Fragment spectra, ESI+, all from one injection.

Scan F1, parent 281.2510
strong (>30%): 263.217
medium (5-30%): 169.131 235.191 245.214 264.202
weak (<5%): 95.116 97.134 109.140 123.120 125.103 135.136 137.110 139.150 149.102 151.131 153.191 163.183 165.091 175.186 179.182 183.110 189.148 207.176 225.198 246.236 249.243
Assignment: Composition C18H33O2+; not identified further. This scan alone may not settle the call. Some main peaks are unassigned, so the spectrum may be mixed. RT 1042 s.

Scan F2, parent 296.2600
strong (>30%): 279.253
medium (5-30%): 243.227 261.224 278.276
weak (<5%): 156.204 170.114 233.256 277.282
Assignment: Composition C18H34NO2+; not identified further. This scan alone may not settle the call. Some main peaks are unassigned, so the spectrum may be mixed. RT 1047 s.

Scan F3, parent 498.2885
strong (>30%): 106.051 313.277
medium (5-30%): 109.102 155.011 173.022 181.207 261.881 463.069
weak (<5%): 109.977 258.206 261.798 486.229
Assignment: Likely the lipid LPS 16:0 (C22H44NO9P, [M+H]+). Confidence 0.90. RT 1051 s.
Peak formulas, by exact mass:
106.051 C3H8NO3+
109.102 C8H13+
155.011 C3H8O5P+
173.022 C3H10O6P+
313.277 C19H37O3+

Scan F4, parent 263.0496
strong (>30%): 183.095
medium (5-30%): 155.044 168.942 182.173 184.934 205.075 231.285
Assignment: Ranked ion formulas (unconfirmed): C12H11N2O3S+, score 0.21. RT 1058 s.

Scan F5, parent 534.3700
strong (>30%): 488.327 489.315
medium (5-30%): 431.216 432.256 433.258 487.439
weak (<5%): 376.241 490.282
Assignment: Neutral losses: C2H7N to 489.315, C2H6O to 488.327. RT 1077 s.

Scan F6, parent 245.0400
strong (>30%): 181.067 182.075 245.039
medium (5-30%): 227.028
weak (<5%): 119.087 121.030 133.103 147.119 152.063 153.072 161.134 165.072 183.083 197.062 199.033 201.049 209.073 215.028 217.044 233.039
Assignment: Best ion formula, uncertain: C14H10ClO2+. Confidence 0.66. RT 1078 s.
Peak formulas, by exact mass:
153.072 C12H9+ (loss of C2HClO2)
165.072 C13H9+ (loss of CHClO2)
181.067 C13H9O+ (loss of CHClO)
197.062 C13H9O2+ (loss of CHCl)
199.033 C13H8Cl+ (loss of CH2O2)
217.044 C13H10ClO+ (loss of CO)
227.028 C14H8ClO+ (loss of H2O)
245.039 C14H10ClO2+ precursor

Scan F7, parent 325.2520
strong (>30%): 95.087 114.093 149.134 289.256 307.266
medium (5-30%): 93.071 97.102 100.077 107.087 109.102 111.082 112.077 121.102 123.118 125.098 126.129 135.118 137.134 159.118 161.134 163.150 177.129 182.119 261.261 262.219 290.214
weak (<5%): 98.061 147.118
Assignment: Best ion formula, uncertain: C18H33N2O3+. This scan alone may not settle the call. Confidence 0.83. RT 1102 s.
Peak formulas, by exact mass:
93.071 C7H9+
95.087 C7H11+
97.102 C7H13+
98.061 C5H8NO+
100.077 C5H10NO+
107.087 C8H11+
109.102 C8H13+
111.082 C7H11O+
112.077 C6H10NO+
114.093 C6H12NO+
121.102 C9H13+
123.118 C9H15+
125.098 C8H13O+
126.129 C8H16N+
135.118 C10H15+
137.134 C10H17+
147.118 C11H15+
149.134 C11H17+
159.118 C12H15+
161.134 C12H17+
163.150 C12H19+
177.129 C12H17O+
182.119 C10H16NO2+
262.219 C17H28NO+ (loss of CH5NO2)
290.214 C18H28NO2+ (loss of H2O + NH3)

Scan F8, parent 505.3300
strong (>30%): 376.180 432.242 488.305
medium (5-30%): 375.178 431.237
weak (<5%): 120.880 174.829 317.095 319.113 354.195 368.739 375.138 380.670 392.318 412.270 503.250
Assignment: Neutral losses: NH3 to 488.305. Ranked ion formulas (unconfirmed): C26H46N2NaO6+, score 0.27. RT 1117 s.

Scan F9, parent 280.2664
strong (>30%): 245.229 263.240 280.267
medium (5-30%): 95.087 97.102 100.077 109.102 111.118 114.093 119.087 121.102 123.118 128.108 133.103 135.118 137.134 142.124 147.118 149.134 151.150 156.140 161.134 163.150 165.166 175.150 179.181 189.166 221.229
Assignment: A weak lead: FA 18:2 amide, C18H33NO, [M+H]+. Confidence 0.69. RT 1124 s.
Peak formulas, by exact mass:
95.087 C7H11+
97.102 C7H13+
100.077 C5H10NO+
109.102 C8H13+
111.118 C8H15+
114.093 C6H12NO+
119.087 C9H11+
121.102 C9H13+
123.118 C9H15+
128.108 C7H14NO+
133.103 C10H13+
135.118 C10H15+
137.134 C10H17+
142.124 C8H16NO+
147.118 C11H15+
149.134 C11H17+
151.150 C11H19+
156.140 C9H18NO+
163.150 C12H19+
165.166 C12H21+
179.181 C13H23+
221.229 C16H29+ (loss of C2H5NO)
245.229 C18H29+ (loss of H2O + NH3)
263.240 C18H31O+ (loss of NH3)
280.267 C18H34NO+ precursor

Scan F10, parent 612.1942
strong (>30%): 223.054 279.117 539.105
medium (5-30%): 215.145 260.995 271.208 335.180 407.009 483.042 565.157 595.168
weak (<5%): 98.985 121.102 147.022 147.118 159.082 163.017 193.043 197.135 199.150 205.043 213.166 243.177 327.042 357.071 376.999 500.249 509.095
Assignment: Neutral losses: NH3 to 595.168. Ranked ion formulas (unconfirmed): C22H34N3O17+, score 0.52. Under C22H34N3O17+: assigned ions: 595.168 C22H31N2O17+, 565.157 C21H29N2O16+, 539.105 C18H23N2O17+, 483.042 C14H15N2O17+, 335.180 C21H23N2O2+, 271.208 C19H27O+, 243.177 C17H23O+, 223.054 C13H7N2O2+, 215.145 C15H19O+, 213.166 C16H21+, 159.082 C11H11O+, 147.118 C11H15+. RT 1134 s.

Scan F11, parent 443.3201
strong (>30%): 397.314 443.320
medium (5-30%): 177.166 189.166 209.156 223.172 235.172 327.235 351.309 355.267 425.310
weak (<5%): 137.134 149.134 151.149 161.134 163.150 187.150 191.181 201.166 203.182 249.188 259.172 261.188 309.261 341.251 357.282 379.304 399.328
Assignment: Likely formula C28H42O4 ([M+H]+, ion C28H43O4+). Confidence 0.76. RT 1143 s.
Peak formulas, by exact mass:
161.134 C12H17+
163.150 C12H19+
177.166 C13H21+
187.150 C14H19+
189.166 C14H21+
209.156 C13H21O2+
223.172 C14H23O2+
235.172 C15H23O2+
327.235 C22H31O2+
351.309 C26H39+ (loss of C2H4O4)
355.267 C24H35O2+ (loss of C4H8O2)
397.314 C27H41O2+ (loss of CH2O2)
425.310 C28H41O3+ (loss of H2O)
443.320 C28H43O4+ precursor

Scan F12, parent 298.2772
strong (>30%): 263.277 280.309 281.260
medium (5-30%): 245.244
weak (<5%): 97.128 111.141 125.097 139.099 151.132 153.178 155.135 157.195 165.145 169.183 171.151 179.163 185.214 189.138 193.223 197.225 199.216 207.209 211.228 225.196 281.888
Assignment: Best ion formula, uncertain: C18H36NO2+. Some main peaks are unassigned, so the spectrum may be mixed. RT 1152 s.

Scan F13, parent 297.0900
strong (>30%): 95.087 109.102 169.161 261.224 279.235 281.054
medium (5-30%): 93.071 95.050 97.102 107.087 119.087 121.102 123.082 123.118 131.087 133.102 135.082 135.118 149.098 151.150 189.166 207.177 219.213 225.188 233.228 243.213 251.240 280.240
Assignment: Low-mass fragments fit 107.087 C8H11+, 97.102 C7H13+, 93.071 C7H9+. RT 1172 s.

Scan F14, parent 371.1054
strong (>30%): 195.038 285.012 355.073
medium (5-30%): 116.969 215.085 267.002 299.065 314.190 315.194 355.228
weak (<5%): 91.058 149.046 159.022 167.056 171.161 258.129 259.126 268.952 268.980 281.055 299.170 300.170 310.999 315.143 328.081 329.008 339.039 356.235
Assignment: Reads as siloxane background ion. Confidence 0.95. RT 1176 s.

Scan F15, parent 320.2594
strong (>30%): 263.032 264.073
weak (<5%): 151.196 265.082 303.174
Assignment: Best ion formula, uncertain: C20H34NO2+. Some main peaks are unassigned, so the spectrum may be mixed. RT 1183 s.

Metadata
Sample origin: Mus musculus
Acquired on: LTQ Orbitrap Velos
Preparation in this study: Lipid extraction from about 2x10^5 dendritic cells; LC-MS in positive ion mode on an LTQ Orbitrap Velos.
Treatment: untreated
Time: 0 h
Material: dendritic cells
Method: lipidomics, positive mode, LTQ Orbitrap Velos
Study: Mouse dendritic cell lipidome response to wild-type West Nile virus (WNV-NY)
